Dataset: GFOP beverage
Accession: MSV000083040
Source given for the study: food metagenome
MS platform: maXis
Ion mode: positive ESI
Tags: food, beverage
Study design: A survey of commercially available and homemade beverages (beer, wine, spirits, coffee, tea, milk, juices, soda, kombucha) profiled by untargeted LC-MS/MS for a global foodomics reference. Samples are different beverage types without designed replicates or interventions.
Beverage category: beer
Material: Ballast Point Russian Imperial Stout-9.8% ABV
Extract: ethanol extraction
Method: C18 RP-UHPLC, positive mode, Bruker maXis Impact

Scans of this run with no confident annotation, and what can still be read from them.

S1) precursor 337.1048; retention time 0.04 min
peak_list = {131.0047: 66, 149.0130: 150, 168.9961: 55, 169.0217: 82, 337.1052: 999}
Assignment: Best ion formula, uncertain: C18H18NaO5+. This ion alone may not settle the call.

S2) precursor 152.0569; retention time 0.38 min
peak_list = {77.0393: 38, 91.0548: 78, 93.0705: 69, 95.0504: 47, 103.0548: 190, 105.0449: 139, 107.0351: (63, "C4H3N4+ loss of CH3NO"), 108.0454: 34, 109.0525: 44, 110.0353: (349, "C4H4N3O+ loss of CH2N2"), 121.0655: 249, 122.0628: 43, 128.0450: 54, 134.0480: 36, 135.0302: (999, "C5H3N4O+ loss of NH3"), 136.0313: 61, 150.0923: 102, 152.0573: (289, "C5H6N5O+ (precursor)")}
Assignment: Ion formula C5H6N5O+; adduct and structure open. This scan alone may not settle the call. Estimated probability 0.98.

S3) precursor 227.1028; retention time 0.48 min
peak_list = {70.0665: 278, 84.0454: (685, "C4H6NO+ loss of C6H9NO3"), 85.0480: 29, 108.0437: 47, 116.0704: (487, "C5H10NO2+ loss of C5H5NO2"), 122.0902: 32, 125.0702: 296, 137.1071: 29, 142.0860: 35, 153.1033: (124, "C8H13N2O+ loss of C2H2O3"), 162.0979: 28, 164.0718: 39, 180.1048: 30, 181.0974: (999, "C9H13N2O2+ loss of CH2O2"), 182.1009: 146, 194.0836: 36, 209.0909: 221, 227.1012: (47, "C10H15N2O4+ (precursor)")}
Assignment: Tentatively PyroGlu-Pro, O=C1CCC(C(=O)N2CCCC2C(=O)O)N1 or a related isomer (C10H14N2O4, [M+H]+). Class: Carboxylic acids and derivatives. This scan alone may not settle the call. Estimated probability 0.53.
Possible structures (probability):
  0.53 PyroGlu-Pro, O=C1CCC(C(=O)N2CCCC2C(=O)O)N1 as [M+H]+
  0.06 Glu-Pro, NC(CCC(=O)O)C(=O)N1CCCC1C(=O)O as [M+H-H2O]+
  0.41 something else

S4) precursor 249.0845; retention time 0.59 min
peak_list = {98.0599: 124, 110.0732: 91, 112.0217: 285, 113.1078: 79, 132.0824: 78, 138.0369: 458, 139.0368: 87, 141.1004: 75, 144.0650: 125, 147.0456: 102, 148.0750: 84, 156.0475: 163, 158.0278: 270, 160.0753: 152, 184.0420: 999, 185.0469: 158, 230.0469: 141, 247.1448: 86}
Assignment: Ion formula C10H14N2NaO4+; adduct and structure open. This ion alone may not settle the call. Some main peaks are unassigned, so the spectrum may be mixed.

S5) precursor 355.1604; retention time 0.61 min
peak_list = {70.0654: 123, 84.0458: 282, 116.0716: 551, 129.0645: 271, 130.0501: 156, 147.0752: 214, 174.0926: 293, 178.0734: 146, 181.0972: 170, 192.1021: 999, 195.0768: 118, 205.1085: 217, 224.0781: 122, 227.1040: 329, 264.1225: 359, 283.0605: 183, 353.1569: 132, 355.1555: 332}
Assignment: Low-mass fragments fit 130.0501 C5H8NO3+, 116.0716 C5H10NO2+, 70.0654 C4H8N+. Formula: undetermined. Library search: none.

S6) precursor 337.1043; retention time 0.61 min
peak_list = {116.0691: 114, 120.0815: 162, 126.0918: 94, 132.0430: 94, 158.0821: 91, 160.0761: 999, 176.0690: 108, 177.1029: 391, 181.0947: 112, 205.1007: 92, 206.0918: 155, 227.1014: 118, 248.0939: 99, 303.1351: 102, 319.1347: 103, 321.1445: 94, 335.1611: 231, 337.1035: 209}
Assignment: Low-mass fragments fit 158.0821 C7H12NO3+, 126.0918 C7H12NO+, 120.0815 C8H10N+. Commonly read as 120.0815 (phenylalanine immonium), though other structures fit. Formula: undetermined. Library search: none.

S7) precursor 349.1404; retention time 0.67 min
peak_list = {130.0652: (999, "C9H8N+"), 132.0803: (171, "C9H10N+"), 132.1031: (192, "C6H14NO2+"), 138.0544: (184, "C7H8NO2+"), 143.1187: (183, "C7H15N2O+"), 144.0804: (595, "C10H10N+"), 145.0779: 208, 146.0594: 293, 170.0592: 664, 188.0727: 324, 195.0922: (201, "C13H11N2+ loss of C4H10O6"), 210.0902: (668, "C11H14O4+•"), 221.1294: (449, "C12H17N2O2+ loss of C5H4O4"), 258.1111: (404, "C12H18O6+•"), 267.1337: (590, "C13H19N2O4+ loss of C4H2O2"), 276.1238: (454, "C15H18NO4+ loss of C2H3NO2"), 331.1288: (805, "C17H19N2O5+ loss of H2O"), 349.1404: (249, "C17H21N2O6+ (precursor)")}
Assignment: C17H21N2O6+; most likely C17H20N2O6 as [M+H]+. No structure assigned. Estimated probability 0.75.

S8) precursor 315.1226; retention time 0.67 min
peak_list = {86.0970: 40, 95.0517: 29, 96.0434: 24, 105.0340: (375, "C7H5O+ benzoyl"), 111.0464: 21, 140.0731: 27, 141.1037: 28, 149.0594: (999, "C9H9O2+ (*CCOC(=O)c1ccccc1)"), 150.0613: 93, 152.0730: 36, 160.0753: 23, 165.0878: 23, 173.0619: 22, 180.0883: 147, 181.0913: 93, 212.0925: 27, 214.0435: 22, 267.1336: 27}
Assignment: Likely Diethylene glycol dibenzoate, O=C(OCCOCCOC(=O)c1ccccc1)c1ccccc1 (C18H18O5, [M+H]+). This scan alone may not settle the call. Estimated probability 0.77.
Possible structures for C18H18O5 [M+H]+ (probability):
  0.77 Diethylene glycol dibenzoate, O=C(OCCOCCOC(=O)c1ccccc1)c1ccccc1
  0.23 something else

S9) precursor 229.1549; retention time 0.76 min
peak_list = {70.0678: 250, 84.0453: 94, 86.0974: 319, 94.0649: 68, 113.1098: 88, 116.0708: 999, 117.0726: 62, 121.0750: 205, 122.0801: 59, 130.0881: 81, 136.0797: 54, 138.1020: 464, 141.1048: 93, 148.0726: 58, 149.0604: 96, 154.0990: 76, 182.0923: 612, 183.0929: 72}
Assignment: C11H21N2O3+; most likely C11H20N2O3 as [M+H]+. No structure assigned.

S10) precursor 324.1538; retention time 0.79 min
peak_list = {70.0675: 147, 84.0441: (144, "C4H6NO+"), 116.0696: 222, 145.0292: (493, "C9H5O2+ loss of C6H17N3O3"), 160.0766: (99, "C10H10NO+ loss of C5H12N2O4"), 162.0921: (140, "C10H12NO+ loss of C5H10N2O4"), 164.0689: 114, 177.0553: (999, "C10H9O3+ loss of C5H13N3O2"), 181.0979: (433, "C9H13N2O2+ loss of C6H9NO3"), 195.1124: (112, "C10H15N2O2+ loss of C5H7NO3"), 209.0924: (186, "C10H13N2O3+ loss of C5H9NO2"), 210.0975: 93, 213.1215: 92, 234.1176: 139, 248.1320: 114, 306.1343: 104, 322.1357: 126, 322.2135: 95}
Assignment: C15H22N3O5+; most likely C15H21N3O5 as [M+H]+. No structure assigned. Estimated probability 0.87.
Possible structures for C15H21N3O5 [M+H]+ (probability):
  0.22 O=C1CCC(C(=O)N2CCCC2C(=O)N2CCCC2C(=O)O)N1 (in silico)
  0.78 something else

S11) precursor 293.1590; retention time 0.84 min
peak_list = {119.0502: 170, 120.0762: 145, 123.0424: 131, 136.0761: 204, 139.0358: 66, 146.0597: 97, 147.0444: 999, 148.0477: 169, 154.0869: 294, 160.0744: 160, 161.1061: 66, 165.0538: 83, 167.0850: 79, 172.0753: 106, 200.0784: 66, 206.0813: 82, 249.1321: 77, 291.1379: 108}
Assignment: Low-mass fragments fit 154.0869 C8H12NO2+, 136.0761 C8H10NO+. Commonly read as 136.0761 (tyrosine immonium), though other structures fit. Formula: undetermined. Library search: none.

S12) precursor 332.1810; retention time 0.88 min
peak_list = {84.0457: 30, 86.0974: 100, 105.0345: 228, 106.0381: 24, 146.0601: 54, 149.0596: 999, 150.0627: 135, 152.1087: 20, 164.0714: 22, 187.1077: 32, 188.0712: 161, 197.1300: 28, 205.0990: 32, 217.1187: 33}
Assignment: Low-mass fragments fit 86.0974 C5H12N+. Ranked ion formulas (unconfirmed): C16H31NO2PS+, score 0.17. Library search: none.

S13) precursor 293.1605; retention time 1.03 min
peak_list = {119.0500: (109, "C8H7O+ loss of C6H14N4O2"), 123.0449: 26, 129.1122: 32, 136.0751: 76, 147.0445: (999, "C9H7O2+ loss of C5H14N4O"), 147.1242: 32, 148.0477: 90, 164.0932: 322, 165.0582: 35, 172.0832: 23, 204.1014: 27, 275.1487: 29, 293.1573: 67}
Assignment: Tentatively N=C(N)NCC(O)CCNC(=O)C=Cc1ccc(O)cc1 (C14H20N4O3, [M+H]+). Estimated probability 0.54.
Possible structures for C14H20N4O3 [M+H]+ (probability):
  0.54 N=C(N)NCC(O)CCNC(=O)C=Cc1ccc(O)cc1
  0.03 NC(N)=NCCC(O)CNC(=O)C=Cc1ccc(O)cc1
  0.43 something else

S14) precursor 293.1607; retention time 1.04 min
peak_list = {112.0865: 25, 119.0491: (147, "C8H7O+ loss of C6H14N4O2"), 129.1136: 37, 136.0758: (75, "C8H10NO+ loss of C6H11N3O2"), 147.0442: (999, "C9H7O2+ loss of C5H14N4O"), 147.1231: 26, 148.0475: 93, 164.0930: 212, 165.0570: 30, 216.1016: 26, 275.1509: 33, 293.1586: (58, "C14H21N4O3+ (precursor)")}
Assignment: Tentatively N=C(N)NCC(O)CCNC(=O)C=Cc1ccc(O)cc1 (C14H20N4O3, [M+H]+). Estimated probability 0.54.
Possible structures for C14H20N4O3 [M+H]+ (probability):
  0.54 N=C(N)NCC(O)CCNC(=O)C=Cc1ccc(O)cc1
  0.03 NC(N)=NCCC(O)CNC(=O)C=Cc1ccc(O)cc1
  0.43 something else

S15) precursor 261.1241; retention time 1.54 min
peak_list = {98.0615: 166, 107.0494: (669, "C7H7O+ loss of C7H10N2O2"), 113.0727: 135, 119.0495: (121, "C8H7O+ loss of C6H10N2O2"), 136.0756: (999, "C8H10NO+ loss of C6H7NO2"), 137.0763: 90, 142.0651: (186, "C10H8N+ loss of C4H9NO3"), 145.0288: (194, "C9H5O2+ loss of C5H12N2O"), 146.0607: (122, "C9H8NO+ loss of C5H9NO2"), 147.0471: 110, 149.0128: 107, 149.0607: (94, "C9H9O2+ loss of C5H8N2O"), 154.0745: (408, "C7H10N2O2+•"), 155.0791: 304, 170.0600: (437, "C11H8NO+ loss of C3H9NO2"), 177.0537: 93, 188.0708: (309, "C11H10NO2+ loss of C3H7NO"), 261.1252: (141, "C14H17N2O3+ (precursor)")}
Assignment: [M+H]+ of C14H16N2O3; probably cyclo(tyrosyl-prolyl), O=C1NC(Cc2ccc(O)cc2)C(=O)N2CCCC12 or a near isomer. Class: Carboxylic acids and derivatives. Estimated probability 0.75.
Possible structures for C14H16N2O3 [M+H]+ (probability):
  0.75 cyclo(tyrosyl-prolyl), O=C1NC(Cc2ccc(O)cc2)C(=O)N2CCCC12
  0.04 O=C1NC2CCCN(C2=O)C1Cc1ccc(O)cc1
  0.21 something else

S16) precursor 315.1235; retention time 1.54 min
peak_list = {105.0346: (352, "C7H5O+ benzoyl"), 106.0368: 32, 146.0625: 31, 149.0606: (999, "C9H9O2+ (*CCOC(=O)c1ccccc1)"), 150.0645: 108, 159.0649: 23, 216.1220: 43}
Assignment: Likely Diethylene glycol dibenzoate, O=C(OCCOCCOC(=O)c1ccccc1)c1ccccc1 (C18H18O5, [M+H]+). This scan alone may not settle the call. Estimated probability 0.77.
Possible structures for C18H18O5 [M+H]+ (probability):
  0.77 Diethylene glycol dibenzoate, O=C(OCCOCCOC(=O)c1ccccc1)c1ccccc1
  0.23 something else

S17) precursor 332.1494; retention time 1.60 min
peak_list = {105.0345: (219, "C7H5O+"), 149.0600: (999, "C9H9O2+ loss of C9H13NO3"), 150.0631: 112, 208.1001: 50}
Assignment: [M+NH4]+ of C18H18O5; probably Diethylene glycol dibenzoate, O=C(OCCOCCOC(=O)c1ccccc1)c1ccccc1 or a near isomer. Class: Benzene and substituted derivatives. Estimated probability 0.89.
Possible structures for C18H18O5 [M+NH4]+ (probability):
  0.49 Diethylene glycol dibenzoate, O=C(OCCOCCOC(=O)c1ccccc1)c1ccccc1
  0.51 something else

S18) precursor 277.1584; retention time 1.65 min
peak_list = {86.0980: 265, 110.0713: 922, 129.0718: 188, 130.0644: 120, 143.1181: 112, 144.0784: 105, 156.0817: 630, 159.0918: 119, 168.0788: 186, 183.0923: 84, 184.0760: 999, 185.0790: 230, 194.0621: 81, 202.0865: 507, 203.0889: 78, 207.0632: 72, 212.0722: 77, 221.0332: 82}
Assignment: Formula: undetermined. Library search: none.

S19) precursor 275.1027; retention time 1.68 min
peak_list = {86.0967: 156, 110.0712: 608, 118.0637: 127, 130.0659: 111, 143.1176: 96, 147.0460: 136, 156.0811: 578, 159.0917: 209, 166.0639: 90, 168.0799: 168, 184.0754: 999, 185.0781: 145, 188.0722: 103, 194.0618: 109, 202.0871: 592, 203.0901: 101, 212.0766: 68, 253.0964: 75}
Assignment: Low-mass fragments fit 159.0917 C10H11N2+, 156.0811 C11H10N+, 130.0659 C9H8N+, 110.0712 C5H8N3+. Commonly read as 159.0917 (tryptophan immonium), 110.0712 (histidine immonium), though other structures fit. Formula: undetermined. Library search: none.

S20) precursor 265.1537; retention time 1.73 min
peak_list = {91.0551: (48, "C7H7+ loss of C7H14N2O3"), 117.0328: (275, "C8H5O+ loss of C6H16N2O2"), 120.0811: (52, "C8H10N+ loss of C6H11NO3"), 131.0053: 56, 145.0286: (839, "C9H5O2+ loss of C5H16N2O"), 146.0346: 63, 149.0113: 69, 149.0587: 190, 177.0550: (999, "C10H9O3+ loss of C4H12N2"), 218.1176: (54, "C13H16NO2+ loss of CH5NO"), 221.1273: 44}
Assignment: Tentatively Feruloylputrescine, COc1cc(C=CC(=O)NCCCCN)ccc1O (C14H20N2O3, [M+H]+). Class: Cinnamic acids and derivatives. Estimated probability 0.68.
Possible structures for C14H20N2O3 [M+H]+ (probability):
  0.68 Feruloylputrescine, COc1cc(C=CC(=O)NCCCCN)ccc1O
  0.32 something else

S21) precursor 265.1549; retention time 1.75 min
peak_list = {86.0970: (60, "C5H12N+ loss of C9H9NO3"), 103.0571: 40, 117.0342: (181, "C8H5O+ loss of C6H16N2O2"), 131.0004: 72, 135.0456: 58, 145.0294: (772, "C9H5O2+ loss of C5H16N2O"), 146.0332: 89, 149.0130: 86, 149.0594: (152, "C9H9O2+ loss of C5H12N2O"), 172.0385: 42, 177.0542: (999, "C10H9O3+ loss of C4H12N2"), 178.0565: 64, 178.0878: 36, 221.1302: (52, "C12H17N2O2+ loss of C2H4O")}
Assignment: Best ion formula, uncertain: C14H21N2O3+. The call may need more than this one scan. Estimated probability 0.74.
Possible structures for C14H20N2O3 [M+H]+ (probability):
  0.39 Feruloylputrescine, COc1cc(C=CC(=O)NCCCCN)ccc1O
  0.61 something else

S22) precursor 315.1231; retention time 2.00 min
peak_list = {86.1001: 32, 105.0344: (354, "C7H5O+"), 106.0352: 24, 149.0598: (999, "C9H9O2+ loss of C9H10O3"), 150.0622: 149, 154.0868: 100, 182.0801: 26, 197.1268: 40, 200.0910: 41, 212.0942: 44, 225.1035: 36}
Assignment: Tentatively Diethylene glycol dibenzoate, O=C(OCCOCCOC(=O)c1ccccc1)c1ccccc1 (C18H18O5, [M+H]+). This scan alone may not settle the call. Estimated probability 0.59.
Possible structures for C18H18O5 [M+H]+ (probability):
  0.59 Diethylene glycol dibenzoate, O=C(OCCOCCOC(=O)c1ccccc1)c1ccccc1
  0.41 something else

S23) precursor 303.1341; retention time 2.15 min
peak_list = {86.0969: (86, "C5H12N+"), 130.0637: 69, 131.0012: 39, 136.0765: (52, "C8H10NO+ loss of C8H9NO3"), 137.0597: (65, "C8H9O2+ loss of C8H10N2O2"), 152.0681: 40, 157.1351: 113, 188.0701: 52, 195.0919: (999, "C13H11N2+ loss of C3H8O4"), 196.0928: 64, 207.0932: (86, "C14H11N2+ loss of C2H8O4"), 226.0135: 73, 284.0980: 45, 285.1241: (322, "C16H17N2O3+ loss of H2O"), 286.1226: 52, 287.1368: 41, 303.1327: (76, "C16H19N2O4+ (precursor)")}
Assignment: C16H19N2O4+; most likely C16H18N2O4 as [M+H]+. No structure assigned. Estimated probability 0.74.
Possible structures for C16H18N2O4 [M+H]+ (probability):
  0.46 Aspergillspin B, OCC(O)C(O)CC(O)c1nccc2c1[nH]c1ccccc12
  0.54 something else

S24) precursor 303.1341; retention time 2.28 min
peak_list = {86.0963: (58, "C5H12N+"), 137.0628: 46, 157.1350: 81, 182.0830: 54, 195.0928: (999, "C13H11N2+ loss of C3H8O4"), 196.0956: 178, 206.0829: 61, 207.0901: (138, "C11H13NO3+•"), 208.1015: 44, 225.1006: 44, 249.1039: (53, "C16H13N2O+ loss of 3 H2O"), 285.1247: (341, "C16H17N2O3+ loss of H2O"), 286.1284: 82, 287.1358: 37}
Assignment: Tentatively Aspergillspin B, OCC(O)C(O)CC(O)c1nccc2c1[nH]c1ccccc12 (C16H18N2O4, [M+H]+). Class: Harmala alkaloids. Estimated probability 0.62.
Possible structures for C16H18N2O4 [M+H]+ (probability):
  0.62 Aspergillspin B, OCC(O)C(O)CC(O)c1nccc2c1[nH]c1ccccc12
  0.38 something else

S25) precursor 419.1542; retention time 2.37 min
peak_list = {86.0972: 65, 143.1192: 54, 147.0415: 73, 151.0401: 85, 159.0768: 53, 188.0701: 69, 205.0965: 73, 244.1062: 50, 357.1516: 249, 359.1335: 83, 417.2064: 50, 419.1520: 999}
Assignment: Mass differences fit C2H4O2 to 359.1335. Low-mass fragments fit 159.0768 C6H11N2O3+, 86.0972 C5H12N+. Commonly read as 86.0972 (leucine or isoleucine immonium), though other structures fit. Formula: undetermined. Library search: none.
